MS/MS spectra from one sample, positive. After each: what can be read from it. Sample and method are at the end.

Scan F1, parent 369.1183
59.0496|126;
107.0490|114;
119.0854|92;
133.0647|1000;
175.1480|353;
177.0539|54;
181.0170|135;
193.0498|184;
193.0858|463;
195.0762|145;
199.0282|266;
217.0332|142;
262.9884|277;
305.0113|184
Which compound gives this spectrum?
Tentative composition C17H21O9+. (p = 0.57). RT = 2.0 min.
Peak formulas, by exact mass: 217.0332 C8H9O7+ (C9H12O2 lost) | 193.0858 C11H13O3+ (C6H8O6 lost) | 193.0498 C10H9O4+ (C7H12O5 lost) | 177.0539 C10H9O3+ (C7H12O6 lost) | 175.1480 C13H19+ (C4H2O9 lost) | 133.0647 C9H9O+ | 119.0854 C9H11+ | 107.0490 C7H7O+ | 59.0496 C3H7O+

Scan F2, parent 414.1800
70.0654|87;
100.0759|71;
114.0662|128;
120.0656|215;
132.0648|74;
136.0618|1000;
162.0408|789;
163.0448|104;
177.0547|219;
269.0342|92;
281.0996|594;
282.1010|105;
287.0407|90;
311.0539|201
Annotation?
Small ions: 132.0648 C5H10NO3+, 120.0656 C4H10NO3+, 114.0662 C4H8N3O+, 100.0759 C5H10NO+, 70.0654 C4H8N+. Ranked ion formulas (unconfirmed): C17H28N5O5S+, score 0.16. RT = 2.0 min

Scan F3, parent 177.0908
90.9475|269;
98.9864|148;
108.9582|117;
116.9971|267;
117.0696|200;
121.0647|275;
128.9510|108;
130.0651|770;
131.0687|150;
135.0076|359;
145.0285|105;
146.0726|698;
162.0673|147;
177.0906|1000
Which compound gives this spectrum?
Tentative composition C11H13O2+. RT = 2.0 min

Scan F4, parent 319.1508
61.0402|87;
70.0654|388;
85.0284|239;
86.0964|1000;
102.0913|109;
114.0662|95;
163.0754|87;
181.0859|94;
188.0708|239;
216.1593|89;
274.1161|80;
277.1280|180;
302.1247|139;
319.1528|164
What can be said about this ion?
Losses from the precursor: NH3 to 302.1247. Ranked ion formulas (unconfirmed): C14H19N6O3+, score 0.66; C13H23N2O7+, score 0.34. Top candidate: [M+H]+ of C14H18N6O3. If C14H19N6O3+: main product ions: 302.1247 C14H16N5O3+, 277.1280 C13H17N4O3+, 188.0708 C11H10NO2+, 181.0859 C10H13O3+, 163.0754 C10H11O2+, 114.0662 C4H8N3O+, 102.0913 C5H12NO+, 86.0964 C5H12N+, 85.0284 C4H5O2+, 70.0654 C4H8N+. RT = 2.0 min

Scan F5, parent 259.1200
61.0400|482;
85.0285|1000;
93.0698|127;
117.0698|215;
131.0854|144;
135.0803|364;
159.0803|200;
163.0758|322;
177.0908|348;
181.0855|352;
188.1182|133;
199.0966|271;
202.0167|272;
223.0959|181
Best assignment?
Small ions: 135.0803 C9H11O+, 131.0854 C10H11+, 117.0698 C9H9+, 93.0698 C7H9+, 85.0285 C4H5O2+. RT = 2.1 min

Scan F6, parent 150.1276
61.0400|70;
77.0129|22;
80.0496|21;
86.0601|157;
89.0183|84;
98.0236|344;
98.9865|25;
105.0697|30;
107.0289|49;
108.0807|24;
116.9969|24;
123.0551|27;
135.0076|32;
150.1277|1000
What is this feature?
Tentative composition C10H16N+. Another ion of the same compound would help confirm this. RT = 2.1 min

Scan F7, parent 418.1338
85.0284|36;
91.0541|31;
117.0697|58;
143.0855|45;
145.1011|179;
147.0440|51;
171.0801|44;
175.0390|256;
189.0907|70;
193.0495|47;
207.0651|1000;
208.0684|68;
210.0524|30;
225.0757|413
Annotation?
[M+NH4]+ of C17H20O11; a weak lead is Sinapic acid glucuronide, COc1cc(C=CC(=O)O)cc(OC)c1OC1OC(C(=O)O)C(O)C(O)C1O or something close to it. Class: Organooxygen compounds. (p = 0.52). RT = 2.1 min.
Peak formulas, by exact mass: 225.0757 C11H13O5+ (C6H11NO6 lost) | 207.0651 C11H11O4+ | 193.0495 C10H9O4+ | 189.0907 C12H13O2+ | 175.0390 C10H7O3+ | 171.0801 C12H11O+ | 147.0440 C9H7O2+ | 145.1011 C11H13+ | 143.0855 C11H11+ | 117.0697 C9H9+
Possible structures for C17H20O11 [M+NH4]+ (probability): Sinapic acid glucuronide, COc1cc(C=CC(=O)O)cc(OC)c1OC1OC(C(=O)O)C(O)C(O)C1O: 0.11 | none of these: 0.89

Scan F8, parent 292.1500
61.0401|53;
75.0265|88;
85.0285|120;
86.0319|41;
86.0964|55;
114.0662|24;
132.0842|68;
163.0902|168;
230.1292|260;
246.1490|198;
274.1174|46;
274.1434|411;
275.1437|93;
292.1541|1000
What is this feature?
Small ions: 114.0662 C4H8N3O+, 86.0964 C5H12N+, 85.0285 C4H5O2+. RT = 2.1 min

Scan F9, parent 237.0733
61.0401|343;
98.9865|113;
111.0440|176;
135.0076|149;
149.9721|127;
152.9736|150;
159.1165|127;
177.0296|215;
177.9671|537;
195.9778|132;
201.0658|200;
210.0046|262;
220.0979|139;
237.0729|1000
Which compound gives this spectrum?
Tentative composition C10H14NaO5+. Another ion of the same compound would help confirm this. Some main peaks are unassigned, so the spectrum may be mixed. RT = 2.1 min

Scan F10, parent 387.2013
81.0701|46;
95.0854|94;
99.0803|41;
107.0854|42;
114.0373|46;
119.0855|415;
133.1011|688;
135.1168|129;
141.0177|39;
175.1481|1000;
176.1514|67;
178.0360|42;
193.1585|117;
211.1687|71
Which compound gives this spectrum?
C19H31O8+; most likely C19H30O8 as [M+H]+. No structure assigned. (p = 0.83). RT = 2.1 min.
Peak formulas, by exact mass: 211.1687 C13H23O2+ (C6H8O6 lost) | 193.1585 C13H21O+ (C6H10O7 lost) | 175.1481 C13H19+ | 135.1168 C10H15+ | 133.1011 C10H13+ | 119.0855 C9H11+ | 107.0854 C8H11+ | 99.0803 C6H11O+ | 95.0854 C7H11+ | 81.0701 C6H9+

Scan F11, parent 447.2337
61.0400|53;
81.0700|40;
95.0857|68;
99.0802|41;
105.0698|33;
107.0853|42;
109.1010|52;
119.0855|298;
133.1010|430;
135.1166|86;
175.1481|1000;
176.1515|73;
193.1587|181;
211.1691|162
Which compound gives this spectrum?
Ranked ion formulas (unconfirmed): C20H35N2O9+, score 0.60. If C20H35N2O9+: peaks explained: 211.1691 C13H23O2+, 193.1587 C13H21O+, 175.1481 C13H19+, 135.1166 C10H15+, 133.1010 C10H13+, 119.0855 C9H11+, 109.1010 C8H13+, 107.0853 C8H11+, 99.0802 C6H11O+, 95.0857 C7H11+, 81.0700 C6H9+. RT = 2.1 min

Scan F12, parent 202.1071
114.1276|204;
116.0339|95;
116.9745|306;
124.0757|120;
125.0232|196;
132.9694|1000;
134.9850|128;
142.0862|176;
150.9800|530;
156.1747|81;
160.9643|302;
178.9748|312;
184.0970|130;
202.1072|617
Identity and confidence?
Composition C9H16NO4+; not identified further. Another ion of the same compound would help confirm this. Some main peaks are unassigned, so the spectrum may be mixed. RT = 2.2 min

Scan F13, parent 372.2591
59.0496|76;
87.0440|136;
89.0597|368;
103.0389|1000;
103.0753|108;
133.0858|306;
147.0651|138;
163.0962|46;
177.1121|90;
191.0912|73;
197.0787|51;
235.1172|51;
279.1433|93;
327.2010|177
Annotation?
C16H38NO8+; most likely C16H34O8 as [M+NH4]+. No structure assigned. (p = 0.82). RT = 2.2 min.
Peak formulas, by exact mass: 327.2010 C14H31O8+ (C2H7N lost) | 191.0912 C8H15O5+ (C8H23NO3 lost) | 177.1121 C8H17O4+ (C8H21NO4 lost) | 163.0962 C7H15O4+ | 147.0651 C6H11O4+ | 133.0858 C6H13O3+ | 103.0753 C5H11O2+ | 103.0389 C4H7O3+ | 89.0597 C4H9O2+ | 87.0440 C4H7O2+ | 59.0496 C3H7O+
Possible structures for C16H34O8 [M+NH4]+ (probability): CCOCCOCCOCCOCCOCCOCCOCCO: 0.13 | none of these: 0.87

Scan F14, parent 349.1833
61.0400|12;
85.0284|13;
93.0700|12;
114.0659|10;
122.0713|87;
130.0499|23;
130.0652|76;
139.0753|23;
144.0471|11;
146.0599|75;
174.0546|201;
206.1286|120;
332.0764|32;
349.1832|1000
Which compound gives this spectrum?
Tentative composition C14H30NaO8+. Another ion of the same compound would help confirm this. RT = 2.2 min

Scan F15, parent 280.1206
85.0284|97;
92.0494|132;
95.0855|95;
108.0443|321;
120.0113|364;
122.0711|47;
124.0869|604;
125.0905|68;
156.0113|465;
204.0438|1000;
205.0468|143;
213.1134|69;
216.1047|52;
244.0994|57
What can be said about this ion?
Tentative composition C11H22NO5S+. RT = 2.2 min

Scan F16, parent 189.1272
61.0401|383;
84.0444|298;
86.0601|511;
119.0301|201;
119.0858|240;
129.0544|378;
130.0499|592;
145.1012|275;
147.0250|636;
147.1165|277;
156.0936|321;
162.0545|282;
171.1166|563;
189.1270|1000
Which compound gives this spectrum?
Composition C13H17O+; not identified further. Some main peaks are unassigned, so the spectrum may be mixed. RT = 2.2 min

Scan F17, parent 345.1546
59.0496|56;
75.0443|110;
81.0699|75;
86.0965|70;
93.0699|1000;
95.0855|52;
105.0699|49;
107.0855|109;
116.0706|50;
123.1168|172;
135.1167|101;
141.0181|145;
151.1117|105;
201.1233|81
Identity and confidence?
Tentative composition C16H25O8+. (p = 0.83). RT = 2.2 min.
Peak formulas, by exact mass: 151.1117 C10H15O+ (C6H10O7 lost) | 141.0181 C6H5O4+ | 135.1167 C10H15+ | 123.1168 C9H15+ | 107.0855 C8H11+ | 105.0699 C8H9+ | 95.0855 C7H11+ | 93.0699 C7H9+ | 81.0699 C6H9+ | 75.0443 C3H7O2+ | 59.0496 C3H7O+

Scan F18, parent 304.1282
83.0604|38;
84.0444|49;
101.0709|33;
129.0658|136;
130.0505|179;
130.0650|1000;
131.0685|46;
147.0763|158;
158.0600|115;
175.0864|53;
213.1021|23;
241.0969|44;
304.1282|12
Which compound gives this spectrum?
[M+H]+ of C15H17N3O4, probably indol-3-ylacetylglutamine, NC(=O)CCC(NC(=O)Cc1c[nH]c2ccccc12)C(=O)O. Class: Carboxylic acids and derivatives. (p = 0.72). RT = 2.3 min.
Peak formulas, by exact mass: 304.1282 C15H18N3O4+ precursor | 241.0969 C14H13N2O2+ (CH5NO2 lost) | 175.0864 C10H11N2O+ (piece *NC(=O)Cc1c[nH]c2ccccc12) | 158.0600 C10H8NO+ (piece *C(=O)Cc1c[nH]c2ccccc12) | 147.0763 C5H11N2O3+ (piece *NC(CCC(N)=O)C(=O)O) | 130.0650 C9H8N+ indolylmethyl (quinolinium) | 130.0505 C5H8NO3+ (piece *C(CCC(N)=O)C(=O)O) | 129.0658 C5H9N2O2+ (C10H9NO2 lost) | 84.0444 C4H6NO+
Possible structures for C15H17N3O4 [M+H]+ (probability): indol-3-ylacetylglutamine, NC(=O)CCC(NC(=O)Cc1c[nH]c2ccccc12)C(=O)O: 0.72 | none of these: 0.28

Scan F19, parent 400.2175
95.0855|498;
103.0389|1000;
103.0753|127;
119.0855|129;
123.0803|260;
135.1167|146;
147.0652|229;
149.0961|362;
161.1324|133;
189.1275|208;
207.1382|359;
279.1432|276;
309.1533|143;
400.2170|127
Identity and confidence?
C16H34NO10+; most likely C16H30O10 as [M+NH4]+. No structure assigned. Class: Carboxylic acids and derivatives. This scan alone may not settle the call. (p = 0.84). RT = 2.3 min.
Peak formulas, by exact mass: 400.2170 C16H34NO10+ precursor | 309.1533 C13H25O8+ (C3H9NO2 lost) | 279.1432 C12H23O7+ (C4H11NO3 lost) | 207.1382 C13H19O2+ (C3H15NO8 lost) | 189.1275 C13H17O+ | 161.1324 C12H17+ | 149.0961 C10H13O+ | 147.0652 C6H11O4+ | 135.1167 C10H15+ | 123.0803 C8H11O+ | 119.0855 C9H11+ | 103.0753 C5H11O2+ | 103.0389 C4H7O3+ | 95.0855 C7H11+
Possible structures for C16H30O10 [M+NH4]+ (probability): COC(=O)CCOCCOCCOCCOCCOCCOCC(=O)O: 0.11 | CCOC(=O)COCCOCCOCCOCCOCCOCC(=O)O (in silico): 0.09 | none of these: 0.80

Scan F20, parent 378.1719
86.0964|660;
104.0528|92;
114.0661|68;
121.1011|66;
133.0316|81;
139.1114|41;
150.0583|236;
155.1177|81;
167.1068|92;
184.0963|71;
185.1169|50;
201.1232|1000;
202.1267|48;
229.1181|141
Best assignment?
Small ions: 121.1011 C9H13+, 114.0661 C4H8N3O+, 86.0964 C5H12N+. RT = 2.3 min

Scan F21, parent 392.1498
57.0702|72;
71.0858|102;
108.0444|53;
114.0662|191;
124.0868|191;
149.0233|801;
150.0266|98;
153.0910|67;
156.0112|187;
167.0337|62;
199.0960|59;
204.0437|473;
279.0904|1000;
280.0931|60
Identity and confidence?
Small ions: 124.0868 C6H10N3+, 114.0662 C4H8N3O+, 108.0444 C6H6NO+, 71.0858 C5H11+, 57.0702 C4H9+. RT = 2.3 min

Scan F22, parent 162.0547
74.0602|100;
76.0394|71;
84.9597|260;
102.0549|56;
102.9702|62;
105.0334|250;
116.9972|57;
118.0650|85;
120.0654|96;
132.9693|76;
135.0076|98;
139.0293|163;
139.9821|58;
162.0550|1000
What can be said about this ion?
Tentative composition C9H8NO2+. RT = 2.3 min

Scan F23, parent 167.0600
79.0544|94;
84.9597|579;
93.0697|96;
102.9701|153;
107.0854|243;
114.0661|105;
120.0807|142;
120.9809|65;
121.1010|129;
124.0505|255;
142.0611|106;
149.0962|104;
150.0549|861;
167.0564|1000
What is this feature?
Not annotated. RT = 2.3 min

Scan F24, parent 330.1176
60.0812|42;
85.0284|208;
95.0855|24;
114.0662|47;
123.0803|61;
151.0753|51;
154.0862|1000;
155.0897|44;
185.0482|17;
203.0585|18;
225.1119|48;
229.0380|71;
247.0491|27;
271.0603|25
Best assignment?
C14H20NO8+; most likely C14H19NO8 as [M+H]+. No structure assigned. (p = 0.74). RT = 2.3 min.
Peak formulas, by exact mass: 225.1119 C12H17O4+ (C2H3NO4 lost) | 154.0862 C8H12NO2+ (C6H8O6 lost) | 151.0753 C9H11O2+ (C5H9NO6 lost) | 123.0803 C8H11O+ | 85.0284 C4H5O2+ | 60.0812 C3H10N+

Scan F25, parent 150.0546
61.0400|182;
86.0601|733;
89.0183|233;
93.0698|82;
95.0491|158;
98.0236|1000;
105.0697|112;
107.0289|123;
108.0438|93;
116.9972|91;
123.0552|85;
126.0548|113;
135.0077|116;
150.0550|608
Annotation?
Tentative composition C8H8NO2+. RT = 2.3 min

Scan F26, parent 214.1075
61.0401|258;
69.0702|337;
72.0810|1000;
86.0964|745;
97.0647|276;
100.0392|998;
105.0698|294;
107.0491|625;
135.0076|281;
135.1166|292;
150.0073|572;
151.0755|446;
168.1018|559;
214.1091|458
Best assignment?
[M+H-H2O]+ of C10H17NO5; a weak lead is 2-(3-carboxypropanoylamino)-3-methylpentanoic acid, CCC(C)C(NC(=O)CCC(=O)O)C(=O)O or something close to it. (p = 0.51). RT = 2.4 min.
Peak formulas, by exact mass: 214.1091 C10H16NO4+ precursor | 168.1018 C9H14NO2+ (CH2O2 lost) | 151.0755 C9H11O2+ (CH5NO2 lost) | 107.0491 C7H7O+ (C3H9NO3 lost) | 105.0698 C8H9+ (C2H7NO4 lost) | 100.0392 C4H6NO2+ (C6H10O2 lost) | 97.0647 C6H9O+ (C4H7NO3 lost) | 86.0964 C5H12N+ (C5H4O4 lost) | 72.0810 C4H10N+ (C6H6O4 lost) | 69.0702 C5H9+ (C5H7NO4 lost)
Possible structures for C10H17NO5 [M+H-H2O]+ (probability): 2-(3-carboxypropanoylamino)-3-methylpentanoic acid, CCC(C)C(NC(=O)CCC(=O)O)C(=O)O: 0.33 | none of these: 0.67

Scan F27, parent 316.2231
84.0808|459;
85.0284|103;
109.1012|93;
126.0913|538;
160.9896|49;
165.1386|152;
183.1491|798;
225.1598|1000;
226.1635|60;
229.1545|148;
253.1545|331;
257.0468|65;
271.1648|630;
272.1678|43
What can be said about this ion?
Losses from the precursor: C2H7N to 271.1648, C3H9NO2 to 225.1598. Small ions: 165.1386 C10H17N2+, 126.0913 C7H12NO+, 109.1012 C8H13+, 85.0284 C4H5O2+, 84.0808 C5H10N+. Ranked ion formulas (unconfirmed): C15H30N3O4+, score 0.37. RT = 2.5 min

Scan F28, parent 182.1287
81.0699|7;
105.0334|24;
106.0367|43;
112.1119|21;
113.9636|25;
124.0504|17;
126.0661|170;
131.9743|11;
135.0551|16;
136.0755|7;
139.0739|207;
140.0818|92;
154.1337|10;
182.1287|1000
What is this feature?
C9H16N3O+; most likely C9H15N3O as [M+H]+. No structure assigned. (p = 0.86). RT = 2.5 min.
Peak formulas, by exact mass: 182.1287 C9H16N3O+ precursor | 154.1337 C8H16N3+ (CO lost) | 140.0818 C6H10N3O+ (C3H6 lost) | 139.0739 C6H9N3O+• | 126.0661 C5H8N3O+ (C4H8 lost) | 124.0504 C5H6N3O+ (C4H10 lost) | 112.1119 C7H14N+ (C2H2N2O lost)

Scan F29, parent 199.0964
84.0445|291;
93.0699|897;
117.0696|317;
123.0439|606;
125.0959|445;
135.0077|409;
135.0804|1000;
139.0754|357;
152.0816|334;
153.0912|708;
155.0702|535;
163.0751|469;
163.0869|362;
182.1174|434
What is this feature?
Losses from the precursor: 2 H2O to 163.0751, CH2O2 to 153.0912, CH2O2 + H2O to 135.0804, C2H2O3 to 125.0959. Small ions: 155.0702 C8H11O3+, 152.0816 C7H10N3O+, 135.0804 C9H11O+, 125.0959 C8H13O+, 123.0439 C7H7O2+, 93.0699 C7H9+. RT = 2.5 min

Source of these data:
Organism: Homo sapiens
MS platform: Q Exactive
Preparation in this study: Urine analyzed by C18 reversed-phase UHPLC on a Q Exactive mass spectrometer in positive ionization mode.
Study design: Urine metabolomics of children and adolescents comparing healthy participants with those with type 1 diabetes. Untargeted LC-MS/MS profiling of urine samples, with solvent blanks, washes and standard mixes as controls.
Sample metadata: material: urine; method: C18 RP-UHPLC positive mode, Q Exactive; clinical group: type 1 diabetes
Project: SEED Grants - - Urine
Keywords: GNPS, Urine, SEED Grants, Metabolomics
Accession: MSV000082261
